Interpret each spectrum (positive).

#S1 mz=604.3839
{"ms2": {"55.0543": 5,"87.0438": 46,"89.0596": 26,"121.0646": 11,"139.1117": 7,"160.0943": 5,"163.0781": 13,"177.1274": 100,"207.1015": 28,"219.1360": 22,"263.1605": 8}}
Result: Likely Cc1cc(CCC(=O)OCCOCCOCCOC(=O)CCc2cc(C)c(O)c(C(C)(C)C)c2)cc(C(C)(C)C)c1O (C34H50O8, [M+NH4]+). Likely class: Benzene and substituted derivatives. RT 5.1 min.
Ranked candidates for C34H50O8 [M+NH4]+: 81% Cc1cc(CCC(=O)OCCOCCOCCOC(=O)CCc2cc(C)c(O)c(C(C)(C)C)c2)cc(C(C)(C)C)c1O; 19% none of these

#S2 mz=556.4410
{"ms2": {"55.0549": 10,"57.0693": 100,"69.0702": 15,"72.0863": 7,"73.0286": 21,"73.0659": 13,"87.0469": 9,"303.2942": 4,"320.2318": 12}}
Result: [M+NH4]+ of C28H58O9; a weak lead is Octaethylene glycol monododecyl ether, CCCCCCCCCCCCOCCOCCOCCOCCOCCOCCOCCOCCO or something close to it. Likely class: Organooxygen compounds. This scan alone may not settle the call. RT 5.1 min.
Ranked candidates for C28H58O9 [M+NH4]+: 59% Octaethylene glycol monododecyl ether, CCCCCCCCCCCCOCCOCCOCCOCCOCCOCCOCCOCCO; 3% CC(C)CC(C)CC(CC(C)C)OCCOCCOCCOCCOCCOCCOCCOCCO; 38% none of these

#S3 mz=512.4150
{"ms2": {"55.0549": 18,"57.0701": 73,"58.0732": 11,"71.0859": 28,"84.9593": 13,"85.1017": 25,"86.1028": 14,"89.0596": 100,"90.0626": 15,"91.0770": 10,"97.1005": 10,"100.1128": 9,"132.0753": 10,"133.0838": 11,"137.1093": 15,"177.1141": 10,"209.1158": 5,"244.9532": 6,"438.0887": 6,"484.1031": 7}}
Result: [M+NH4]+ of C26H54O8; a weak lead is Dodecylheptaglycol, CCCCCCCCCCCCOCCOCCOCCOCCOCCOCCOCCO or something close to it. Likely class: Organooxygen compounds. RT 5.1 min.
Ranked candidates for C26H54O8 [M+NH4]+: 50% Dodecylheptaglycol, CCCCCCCCCCCCOCCOCCOCCOCCOCCOCCOCCO; 50% none of these

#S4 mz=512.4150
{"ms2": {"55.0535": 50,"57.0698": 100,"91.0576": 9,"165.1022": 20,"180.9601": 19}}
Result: Likely formula C26H54O8 ([M+NH4]+, ion C26H58NO8+). This scan alone may not settle the call. RT 5.1 min.
Ranked candidates for C26H54O8 [M+NH4]+: 35% Dodecylheptaglycol, CCCCCCCCCCCCOCCOCCOCCOCCOCCOCCOCCO; 65% none of these

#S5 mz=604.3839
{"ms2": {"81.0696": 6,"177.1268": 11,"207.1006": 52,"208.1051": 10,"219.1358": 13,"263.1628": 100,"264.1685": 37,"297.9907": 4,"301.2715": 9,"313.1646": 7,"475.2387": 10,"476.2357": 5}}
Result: [M+NH4]+ of C34H50O8; best candidate, uncertain: Cc1cc(CCC(=O)OCCOCCOCCOC(=O)CCc2cc(C)c(O)c(C(C)(C)C)c2)cc(C(C)(C)C)c1O. Likely class: Benzene and substituted derivatives. This scan alone may not settle the call. RT 5.1 min.
Ranked candidates for C34H50O8 [M+NH4]+: 57% Cc1cc(CCC(=O)OCCOCCOCCOC(=O)CCc2cc(C)c(O)c(C(C)(C)C)c2)cc(C(C)(C)C)c1O; 3% Cc1c(CCC(=O)OCCOCCOCCOC(=O)CCc2ccc(O)c(C(C)(C)C)c2C)ccc(O)c1C(C)(C)C; 40% none of these

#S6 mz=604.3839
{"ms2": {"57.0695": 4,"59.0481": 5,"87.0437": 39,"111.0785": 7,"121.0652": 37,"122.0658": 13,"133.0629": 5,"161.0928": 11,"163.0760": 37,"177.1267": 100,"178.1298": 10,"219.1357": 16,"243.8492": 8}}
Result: Likely Cc1cc(CCC(=O)OCCOCCOCCOC(=O)CCc2cc(C)c(O)c(C(C)(C)C)c2)cc(C(C)(C)C)c1O (C34H50O8, [M+NH4]+). Likely class: Benzene and substituted derivatives. RT 5.1 min.
Ranked candidates for C34H50O8 [M+NH4]+: 71% Cc1cc(CCC(=O)OCCOCCOCCOC(=O)CCc2cc(C)c(O)c(C(C)(C)C)c2)cc(C(C)(C)C)c1O; 3% Cc1cc(CCC(=O)OCCOCCOCCOC(=O)CCc2cc(C)c(O)c(C(C)(C)C)c2)cc(CC(C)C)c1O; 26% none of these

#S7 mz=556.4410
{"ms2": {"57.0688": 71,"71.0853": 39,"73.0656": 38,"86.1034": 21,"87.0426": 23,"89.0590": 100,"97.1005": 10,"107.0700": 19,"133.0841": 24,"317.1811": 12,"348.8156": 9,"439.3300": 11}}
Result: Likely Octaethylene glycol monododecyl ether, CCCCCCCCCCCCOCCOCCOCCOCCOCCOCCOCCOCCO or a close isomer (C28H58O9, [M+NH4]+). Likely class: Organooxygen compounds. RT 5.1 min.
Ranked candidates for C28H58O9 [M+NH4]+: 71% Octaethylene glycol monododecyl ether, CCCCCCCCCCCCOCCOCCOCCOCCOCCOCCOCCOCCO; 29% none of these

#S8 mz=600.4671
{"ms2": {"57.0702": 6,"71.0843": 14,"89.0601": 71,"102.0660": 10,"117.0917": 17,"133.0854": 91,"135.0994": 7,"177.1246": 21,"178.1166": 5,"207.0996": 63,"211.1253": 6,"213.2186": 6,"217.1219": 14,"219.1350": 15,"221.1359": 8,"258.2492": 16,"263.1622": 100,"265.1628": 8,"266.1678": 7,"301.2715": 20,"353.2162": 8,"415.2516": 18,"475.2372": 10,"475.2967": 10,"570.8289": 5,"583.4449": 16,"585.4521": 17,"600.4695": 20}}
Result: The ion is C30H66NO10+. RT 5.1 min.

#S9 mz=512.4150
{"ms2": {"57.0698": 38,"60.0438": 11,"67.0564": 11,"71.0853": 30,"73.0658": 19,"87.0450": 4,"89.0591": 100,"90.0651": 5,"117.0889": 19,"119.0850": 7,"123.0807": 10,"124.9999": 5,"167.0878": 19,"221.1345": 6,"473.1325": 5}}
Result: Likely formula C26H54O8 ([M+NH4]+, ion C26H58NO8+). RT 5.1 min.
Ranked candidates for C26H54O8 [M+NH4]+: 46% Dodecylheptaglycol, CCCCCCCCCCCCOCCOCCOCCOCCOCCOCCOCCO; 3% CCCCCCCCOCCOCCOCCOCCOCCOCCOCCOCCCC; 51% none of these

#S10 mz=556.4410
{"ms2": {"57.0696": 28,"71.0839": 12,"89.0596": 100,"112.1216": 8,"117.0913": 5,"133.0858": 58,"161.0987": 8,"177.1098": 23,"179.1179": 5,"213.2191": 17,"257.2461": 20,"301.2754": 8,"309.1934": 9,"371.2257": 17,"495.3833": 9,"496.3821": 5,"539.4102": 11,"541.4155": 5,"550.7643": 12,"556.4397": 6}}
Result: Likely Octaethylene glycol monododecyl ether, CCCCCCCCCCCCOCCOCCOCCOCCOCCOCCOCCOCCO or a close isomer (C28H58O9, [M+NH4]+). Likely class: Organooxygen compounds. RT 5.2 min.
Ranked candidates for C28H58O9 [M+NH4]+: 74% Octaethylene glycol monododecyl ether, CCCCCCCCCCCCOCCOCCOCCOCCOCCOCCOCCOCCO; 4% CCCCCCCCOCCOCCOCCOCCOCCOCCOCCOCCOCCCC; 3% CCCCCCOCCOCCOCCOCCOCCOCCOCCOCCOCCCCCC; 19% none of these

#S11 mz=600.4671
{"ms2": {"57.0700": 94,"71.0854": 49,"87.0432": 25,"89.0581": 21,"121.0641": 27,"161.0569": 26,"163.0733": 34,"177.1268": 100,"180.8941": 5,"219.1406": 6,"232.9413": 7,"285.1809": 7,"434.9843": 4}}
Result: [M+NH4]+ of C30H62O10; a weak lead is Polidocanol, CCCCCCCCCCCCOCCOCCOCCOCCOCCOCCOCCOCCOCCO or something close to it. This scan alone may not settle the call. RT 5.1 min.
Ranked candidates for C30H62O10 [M+NH4]+: 57% Polidocanol, CCCCCCCCCCCCOCCOCCOCCOCCOCCOCCOCCOCCOCCO; 43% none of these

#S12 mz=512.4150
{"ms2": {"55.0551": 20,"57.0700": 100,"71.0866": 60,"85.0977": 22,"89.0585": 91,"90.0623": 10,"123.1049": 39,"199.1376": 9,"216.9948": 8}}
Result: The ion is C26H58NO8+. This scan alone may not settle the call. RT 5.1 min.

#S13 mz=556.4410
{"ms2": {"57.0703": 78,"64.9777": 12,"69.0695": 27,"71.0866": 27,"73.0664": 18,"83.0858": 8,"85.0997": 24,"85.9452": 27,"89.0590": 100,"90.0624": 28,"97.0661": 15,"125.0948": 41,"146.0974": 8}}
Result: [M+NH4]+ of C28H58O9; a weak lead is Octaethylene glycol monododecyl ether, CCCCCCCCCCCCOCCOCCOCCOCCOCCOCCOCCOCCO or something close to it. Likely class: Organooxygen compounds. This scan alone may not settle the call. RT 5.1 min.
Ranked candidates for C28H58O9 [M+NH4]+: 70% Octaethylene glycol monododecyl ether, CCCCCCCCCCCCOCCOCCOCCOCCOCCOCCOCCOCCO; 4% CCCCCCCCOCCOCCOCCOCCOCCOCCOCCOCCOCCCC; 3% CCCCCCOCCOCCOCCOCCOCCOCCOCCOCCOCCCCCC; 23% none of these

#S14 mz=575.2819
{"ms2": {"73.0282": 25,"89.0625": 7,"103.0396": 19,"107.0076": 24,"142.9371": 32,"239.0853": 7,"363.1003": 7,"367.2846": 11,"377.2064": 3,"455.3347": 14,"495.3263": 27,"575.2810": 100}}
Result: Best ion formula, uncertain: C29H44NaO10+. This scan alone may not settle the call. RT 5.1 min.

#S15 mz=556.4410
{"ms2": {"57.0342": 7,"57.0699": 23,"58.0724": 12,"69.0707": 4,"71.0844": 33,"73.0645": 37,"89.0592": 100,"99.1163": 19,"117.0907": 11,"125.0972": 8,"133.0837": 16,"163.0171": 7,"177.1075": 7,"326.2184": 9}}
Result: Likely Octaethylene glycol monododecyl ether, CCCCCCCCCCCCOCCOCCOCCOCCOCCOCCOCCOCCO or a close isomer (C28H58O9, [M+NH4]+). Likely class: Organooxygen compounds. RT 5.1 min.
Ranked candidates for C28H58O9 [M+NH4]+: 72% Octaethylene glycol monododecyl ether, CCCCCCCCCCCCOCCOCCOCCOCCOCCOCCOCCOCCO; 28% none of these

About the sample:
Sample origin: Tunicata
Mass spectrometer: 6545 Q-TOF LC/MS
Study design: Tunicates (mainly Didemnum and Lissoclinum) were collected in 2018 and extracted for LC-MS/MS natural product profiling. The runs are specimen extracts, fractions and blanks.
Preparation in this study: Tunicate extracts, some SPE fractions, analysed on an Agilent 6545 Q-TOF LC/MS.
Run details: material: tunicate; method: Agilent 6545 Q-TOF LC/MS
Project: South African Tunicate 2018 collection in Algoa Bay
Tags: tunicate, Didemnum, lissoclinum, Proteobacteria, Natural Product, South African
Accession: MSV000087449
